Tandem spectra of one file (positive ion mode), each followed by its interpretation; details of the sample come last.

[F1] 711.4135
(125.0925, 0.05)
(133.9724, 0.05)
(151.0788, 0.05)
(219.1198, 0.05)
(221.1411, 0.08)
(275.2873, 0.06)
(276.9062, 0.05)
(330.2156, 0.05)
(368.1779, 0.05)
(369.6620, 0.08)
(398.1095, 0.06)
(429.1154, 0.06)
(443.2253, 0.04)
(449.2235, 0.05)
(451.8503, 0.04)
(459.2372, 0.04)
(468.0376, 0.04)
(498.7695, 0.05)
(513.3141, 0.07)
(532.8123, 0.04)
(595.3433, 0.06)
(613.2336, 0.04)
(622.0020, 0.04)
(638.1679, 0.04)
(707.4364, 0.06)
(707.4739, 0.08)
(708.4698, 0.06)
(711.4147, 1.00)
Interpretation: Tentative composition C32H64NaO15+. Another ion of the same compound would help confirm this. Observed at 266 s.

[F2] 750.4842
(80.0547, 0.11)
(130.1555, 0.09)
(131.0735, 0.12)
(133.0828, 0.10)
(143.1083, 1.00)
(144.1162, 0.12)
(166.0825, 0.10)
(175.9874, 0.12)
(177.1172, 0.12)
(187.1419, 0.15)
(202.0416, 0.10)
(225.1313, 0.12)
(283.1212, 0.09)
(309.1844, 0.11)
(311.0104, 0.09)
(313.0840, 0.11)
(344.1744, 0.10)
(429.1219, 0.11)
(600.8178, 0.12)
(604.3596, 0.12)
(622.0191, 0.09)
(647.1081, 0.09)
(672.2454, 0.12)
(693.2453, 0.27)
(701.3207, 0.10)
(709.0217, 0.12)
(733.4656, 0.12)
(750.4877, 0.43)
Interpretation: Tentative composition C34H72NO16+. This scan alone may not settle the call. Much of the strong signal is not assigned to this ion. Observed at 267 s.

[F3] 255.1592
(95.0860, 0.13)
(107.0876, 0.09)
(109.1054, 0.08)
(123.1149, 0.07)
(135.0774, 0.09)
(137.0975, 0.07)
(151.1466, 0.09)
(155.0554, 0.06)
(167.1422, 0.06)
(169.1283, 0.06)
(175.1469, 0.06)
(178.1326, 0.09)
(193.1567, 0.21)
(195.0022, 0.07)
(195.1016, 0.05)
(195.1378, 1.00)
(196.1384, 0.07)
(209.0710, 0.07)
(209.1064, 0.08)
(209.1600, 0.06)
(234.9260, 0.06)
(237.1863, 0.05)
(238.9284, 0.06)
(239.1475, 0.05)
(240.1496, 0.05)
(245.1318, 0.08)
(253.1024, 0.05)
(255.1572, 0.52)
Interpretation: Tentative composition C14H23O4+. Confidence 0.60. Observed at 268 s.
Annotated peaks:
- 95.0860 C7H11+
- 167.1422 C11H19O+
- 175.1469 C13H19+
- 195.1016 C11H15O3+
- 195.1378 C12H19O2+
- 255.1572 C14H23O4+ precursor
Structure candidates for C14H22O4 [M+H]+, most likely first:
- CC(=O)OC(CC1CC(C)=CC1(C)C)OC(C)=O, p=0.04
- CCCC1CC(C(=O)OC)C(=O)C(C(C)C)C1=O, p=0.03
- CCCC1C(=O)C(C(=O)OC)CC(C(C)C)C1=O, p=0.03
- other, p=0.90

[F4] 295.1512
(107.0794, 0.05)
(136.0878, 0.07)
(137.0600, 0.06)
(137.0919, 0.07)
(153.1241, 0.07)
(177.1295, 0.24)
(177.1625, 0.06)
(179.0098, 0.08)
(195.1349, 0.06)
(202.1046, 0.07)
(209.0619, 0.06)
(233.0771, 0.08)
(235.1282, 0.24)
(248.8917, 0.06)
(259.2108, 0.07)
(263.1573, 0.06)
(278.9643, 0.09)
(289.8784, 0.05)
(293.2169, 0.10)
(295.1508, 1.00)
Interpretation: Tentative composition C14H24NaO5+. This scan alone may not settle the call. Observed at 270 s.

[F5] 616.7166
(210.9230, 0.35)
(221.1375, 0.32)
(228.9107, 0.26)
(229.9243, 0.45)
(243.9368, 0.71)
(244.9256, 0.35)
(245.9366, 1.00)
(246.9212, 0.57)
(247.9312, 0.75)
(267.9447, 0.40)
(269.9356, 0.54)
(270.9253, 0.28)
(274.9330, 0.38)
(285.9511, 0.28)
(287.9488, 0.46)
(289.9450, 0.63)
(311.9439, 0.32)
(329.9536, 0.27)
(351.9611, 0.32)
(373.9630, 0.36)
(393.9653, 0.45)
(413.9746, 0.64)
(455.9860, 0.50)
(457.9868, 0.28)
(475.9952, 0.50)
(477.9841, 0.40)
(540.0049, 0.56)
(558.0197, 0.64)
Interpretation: Reads as inorganic or metal-containing ion. Confidence 0.80. Observed at 274 s.

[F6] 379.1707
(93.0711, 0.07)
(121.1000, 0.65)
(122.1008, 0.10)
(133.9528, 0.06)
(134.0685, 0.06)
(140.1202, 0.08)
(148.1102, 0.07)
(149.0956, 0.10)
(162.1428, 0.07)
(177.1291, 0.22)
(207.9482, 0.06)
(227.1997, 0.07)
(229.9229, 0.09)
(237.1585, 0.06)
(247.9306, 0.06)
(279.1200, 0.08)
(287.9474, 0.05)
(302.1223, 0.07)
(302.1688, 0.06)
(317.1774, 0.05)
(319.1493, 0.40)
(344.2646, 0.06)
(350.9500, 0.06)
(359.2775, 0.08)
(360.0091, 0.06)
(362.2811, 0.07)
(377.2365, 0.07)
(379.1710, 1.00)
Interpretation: Tentative composition C18H28NaO7+. This scan alone may not settle the call. Confidence 0.74. Observed at 274 s.
Annotated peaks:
- 121.1000 C9H13+
- 149.0956 C10H13O+
- 227.1997 C14H27O2+
- 279.1200 C13H20NaO5+
- 319.1493 C16H24NaO5+
- 379.1710 C18H28NaO7+ precursor

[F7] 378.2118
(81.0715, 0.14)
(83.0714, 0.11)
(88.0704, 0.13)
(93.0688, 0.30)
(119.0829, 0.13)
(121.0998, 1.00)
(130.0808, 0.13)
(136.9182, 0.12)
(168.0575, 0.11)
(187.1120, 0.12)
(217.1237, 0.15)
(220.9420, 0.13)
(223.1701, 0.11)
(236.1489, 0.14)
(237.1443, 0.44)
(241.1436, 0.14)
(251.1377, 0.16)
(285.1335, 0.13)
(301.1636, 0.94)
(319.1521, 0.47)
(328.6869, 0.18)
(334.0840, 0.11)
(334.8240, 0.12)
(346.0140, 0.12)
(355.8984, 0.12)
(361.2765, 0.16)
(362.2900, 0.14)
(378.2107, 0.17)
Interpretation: Tentative composition C17H32NO8+. This scan alone may not settle the call. Observed at 276 s.

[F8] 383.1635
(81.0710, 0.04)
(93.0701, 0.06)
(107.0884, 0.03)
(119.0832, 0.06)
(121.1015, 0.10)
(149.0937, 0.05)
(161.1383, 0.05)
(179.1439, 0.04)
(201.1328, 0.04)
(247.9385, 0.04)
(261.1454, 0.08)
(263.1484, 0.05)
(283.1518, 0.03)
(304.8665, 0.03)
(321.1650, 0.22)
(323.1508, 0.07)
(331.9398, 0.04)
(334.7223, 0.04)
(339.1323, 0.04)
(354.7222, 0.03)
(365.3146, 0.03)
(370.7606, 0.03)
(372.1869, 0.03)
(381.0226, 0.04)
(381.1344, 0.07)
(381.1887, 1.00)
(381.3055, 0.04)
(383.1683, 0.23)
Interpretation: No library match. No confident formula. Low-mass fragments fit 121.1015 C9H13+, 93.0701 C7H9+. Observed at 278 s.

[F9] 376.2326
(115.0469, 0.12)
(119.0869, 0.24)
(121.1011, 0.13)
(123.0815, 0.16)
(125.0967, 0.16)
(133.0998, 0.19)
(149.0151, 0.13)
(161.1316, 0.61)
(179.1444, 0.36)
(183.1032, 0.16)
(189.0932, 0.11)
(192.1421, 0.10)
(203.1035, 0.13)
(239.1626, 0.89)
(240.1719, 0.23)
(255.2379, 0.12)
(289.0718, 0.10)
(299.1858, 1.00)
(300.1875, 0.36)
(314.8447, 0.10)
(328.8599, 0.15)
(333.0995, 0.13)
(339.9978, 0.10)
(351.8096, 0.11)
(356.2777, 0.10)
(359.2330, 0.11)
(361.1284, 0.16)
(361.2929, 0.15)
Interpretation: C18H34NO7+; most likely C18H30O7 as [M+NH4]+. No structure assigned. This scan alone may not settle the call. Confidence 0.89. Observed at 279 s.
Annotated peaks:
- 121.1011 C9H13+
- 125.0967 C8H13O+
- 161.1316 C12H17+
- 183.1032 C13H13N+•
- 239.1626 C14H23O3+
- 299.1858 C16H27O5+

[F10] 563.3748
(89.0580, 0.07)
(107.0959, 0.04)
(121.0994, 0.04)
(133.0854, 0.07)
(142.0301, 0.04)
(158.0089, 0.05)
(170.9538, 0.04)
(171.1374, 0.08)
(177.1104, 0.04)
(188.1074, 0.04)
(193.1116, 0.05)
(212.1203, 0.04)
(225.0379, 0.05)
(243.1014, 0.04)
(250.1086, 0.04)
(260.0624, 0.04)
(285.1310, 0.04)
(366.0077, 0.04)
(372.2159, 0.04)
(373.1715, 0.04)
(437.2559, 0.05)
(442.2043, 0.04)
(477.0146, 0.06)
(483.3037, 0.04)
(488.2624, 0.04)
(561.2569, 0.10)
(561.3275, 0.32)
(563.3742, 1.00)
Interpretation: Ion formula C27H56NaO10+; adduct and structure open. Another ion of the same compound would help confirm this. Observed at 280 s.

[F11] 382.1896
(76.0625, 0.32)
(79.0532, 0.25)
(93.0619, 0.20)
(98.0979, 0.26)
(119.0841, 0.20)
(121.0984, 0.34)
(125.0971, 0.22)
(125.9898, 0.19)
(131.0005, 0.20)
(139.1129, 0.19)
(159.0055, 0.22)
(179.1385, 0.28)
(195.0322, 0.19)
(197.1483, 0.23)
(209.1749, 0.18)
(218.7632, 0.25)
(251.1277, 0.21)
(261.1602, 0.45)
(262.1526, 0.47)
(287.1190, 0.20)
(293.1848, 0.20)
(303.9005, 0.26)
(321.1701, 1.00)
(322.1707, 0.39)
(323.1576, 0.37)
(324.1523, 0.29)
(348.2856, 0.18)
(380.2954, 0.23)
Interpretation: Tentative composition C22H25FN3O2+. This scan alone may not settle the call. Observed at 280 s.

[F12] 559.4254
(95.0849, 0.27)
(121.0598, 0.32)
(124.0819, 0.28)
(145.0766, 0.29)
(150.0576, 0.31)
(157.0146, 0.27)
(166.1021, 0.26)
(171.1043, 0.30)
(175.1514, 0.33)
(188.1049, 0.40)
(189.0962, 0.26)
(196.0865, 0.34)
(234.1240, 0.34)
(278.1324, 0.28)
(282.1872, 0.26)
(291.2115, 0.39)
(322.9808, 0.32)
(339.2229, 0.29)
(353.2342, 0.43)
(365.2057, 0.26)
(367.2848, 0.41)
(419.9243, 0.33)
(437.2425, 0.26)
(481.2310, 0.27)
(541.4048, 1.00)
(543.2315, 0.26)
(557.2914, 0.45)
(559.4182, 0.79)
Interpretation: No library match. No confident formula. Low-mass fragments fit 95.0849 C7H11+. Observed at 281 s.

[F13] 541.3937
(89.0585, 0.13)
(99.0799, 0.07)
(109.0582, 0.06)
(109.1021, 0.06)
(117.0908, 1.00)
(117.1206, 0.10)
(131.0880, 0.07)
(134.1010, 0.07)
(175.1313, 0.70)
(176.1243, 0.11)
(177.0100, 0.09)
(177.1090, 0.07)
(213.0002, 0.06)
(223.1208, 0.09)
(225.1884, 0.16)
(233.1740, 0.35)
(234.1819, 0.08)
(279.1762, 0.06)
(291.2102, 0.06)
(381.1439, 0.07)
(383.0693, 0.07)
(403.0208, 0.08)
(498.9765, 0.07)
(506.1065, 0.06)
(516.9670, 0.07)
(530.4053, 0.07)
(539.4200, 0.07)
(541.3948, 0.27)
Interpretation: [M+H]+ of C27H56O10, probably PPG (9), CC(O)COC(C)COC(C)COC(C)COC(C)COC(C)COC(C)COC(C)COC(C)CO. Confidence 0.83. Observed at 281 s.
Annotated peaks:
- 99.0799 C6H11O+
- 117.0908 C6H13O2+
- 233.1740 C12H25O4+
- 291.2102 C22H27+
- 541.3948 C27H57O10+ precursor
Structure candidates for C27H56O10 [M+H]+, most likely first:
- PPG (9), CC(O)COC(C)COC(C)COC(C)COC(C)COC(C)COC(C)COC(C)COC(C)CO, p=0.83
- other, p=0.17

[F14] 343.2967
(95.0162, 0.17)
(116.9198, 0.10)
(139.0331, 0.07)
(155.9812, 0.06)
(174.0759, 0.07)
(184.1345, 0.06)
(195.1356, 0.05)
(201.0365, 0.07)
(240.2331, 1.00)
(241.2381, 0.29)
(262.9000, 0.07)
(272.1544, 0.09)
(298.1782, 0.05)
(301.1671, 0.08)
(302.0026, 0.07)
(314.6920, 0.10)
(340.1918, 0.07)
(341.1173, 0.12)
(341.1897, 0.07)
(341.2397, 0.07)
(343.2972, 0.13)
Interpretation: Tentative composition C19H39N2O3+. Confidence 0.78. Observed at 282 s.
Annotated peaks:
- 240.2331 C15H30NO+
- 343.2972 C19H39N2O3+ precursor

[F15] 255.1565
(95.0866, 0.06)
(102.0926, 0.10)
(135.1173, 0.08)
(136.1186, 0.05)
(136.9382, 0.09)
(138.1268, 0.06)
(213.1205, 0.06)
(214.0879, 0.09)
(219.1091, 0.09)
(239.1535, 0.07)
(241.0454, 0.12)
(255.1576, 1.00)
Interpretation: Tentative composition C12H24NaO4+. This scan alone may not settle the call. Observed at 283 s.

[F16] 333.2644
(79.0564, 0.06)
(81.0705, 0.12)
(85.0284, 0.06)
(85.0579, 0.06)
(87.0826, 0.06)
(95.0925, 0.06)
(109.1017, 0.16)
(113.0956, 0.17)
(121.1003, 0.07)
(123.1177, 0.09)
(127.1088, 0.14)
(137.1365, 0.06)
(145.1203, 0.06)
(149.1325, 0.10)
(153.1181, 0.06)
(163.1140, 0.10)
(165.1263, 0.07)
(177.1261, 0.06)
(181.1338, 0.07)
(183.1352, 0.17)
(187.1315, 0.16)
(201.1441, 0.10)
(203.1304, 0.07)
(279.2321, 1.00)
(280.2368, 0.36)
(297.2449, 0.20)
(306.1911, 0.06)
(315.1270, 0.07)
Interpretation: C18H37O5+; most likely C18H36O5 as [M+H]+. No structure assigned. This scan alone may not settle the call. Confidence 0.76. Observed at 285 s.
Annotated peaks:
- 81.0705 C6H9+
- 85.0284 C4H5O2+
- 109.1017 C8H13+
- 113.0956 C7H13O+
- 121.1003 C9H13+
- 149.1325 C11H17+
- 165.1263 C11H17O+
- 177.1261 C12H17O+
- 187.1315 C10H19O3+
- 279.2321 C18H31O2+

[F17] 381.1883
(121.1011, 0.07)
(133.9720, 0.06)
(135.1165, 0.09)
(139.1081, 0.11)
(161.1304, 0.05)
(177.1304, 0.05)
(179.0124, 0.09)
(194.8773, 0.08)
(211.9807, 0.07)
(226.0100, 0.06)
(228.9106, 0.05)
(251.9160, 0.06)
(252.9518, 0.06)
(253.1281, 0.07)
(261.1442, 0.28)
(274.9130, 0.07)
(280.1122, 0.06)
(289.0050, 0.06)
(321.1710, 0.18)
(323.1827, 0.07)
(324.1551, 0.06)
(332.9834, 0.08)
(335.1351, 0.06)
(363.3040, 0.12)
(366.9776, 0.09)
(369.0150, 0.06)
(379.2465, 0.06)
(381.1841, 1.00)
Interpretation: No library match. No confident formula. Low-mass fragments fit 135.1165 C10H15+, 121.1011 C9H13+. Observed at 285 s.

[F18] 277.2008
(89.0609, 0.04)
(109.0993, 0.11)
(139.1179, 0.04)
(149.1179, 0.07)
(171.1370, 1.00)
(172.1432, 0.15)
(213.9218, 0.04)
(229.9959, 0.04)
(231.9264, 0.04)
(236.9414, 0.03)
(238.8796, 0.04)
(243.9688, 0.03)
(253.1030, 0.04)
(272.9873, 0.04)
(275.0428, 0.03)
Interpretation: Tentative composition C14H29O5+. This scan alone may not settle the call. Confidence 0.79. Observed at 287 s.
Annotated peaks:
- 149.1179 C7H17O3+
- 171.1370 C10H19O2+

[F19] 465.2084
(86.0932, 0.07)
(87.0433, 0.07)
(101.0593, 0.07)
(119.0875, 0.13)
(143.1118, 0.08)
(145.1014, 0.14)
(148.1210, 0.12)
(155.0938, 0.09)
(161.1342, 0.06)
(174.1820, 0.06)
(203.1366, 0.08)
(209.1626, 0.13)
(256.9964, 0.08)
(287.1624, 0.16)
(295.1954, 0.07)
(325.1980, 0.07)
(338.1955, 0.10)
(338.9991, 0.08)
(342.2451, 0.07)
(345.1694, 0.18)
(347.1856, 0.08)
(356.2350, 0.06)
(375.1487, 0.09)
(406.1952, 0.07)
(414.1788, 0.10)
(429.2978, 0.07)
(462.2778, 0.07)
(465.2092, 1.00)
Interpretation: Tentative composition C22H34NaO9+. This scan alone may not settle the call. Observed at 287 s.

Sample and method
Sample origin: Homo sapiens
Acquired on: maXis
Study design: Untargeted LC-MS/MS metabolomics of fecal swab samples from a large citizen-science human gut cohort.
Material: feces
Extract: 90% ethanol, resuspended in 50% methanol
Clinical group: unhealthy (not otherwise specified)
Data set: AmericanGut3K dataset
Keywords: Fecal
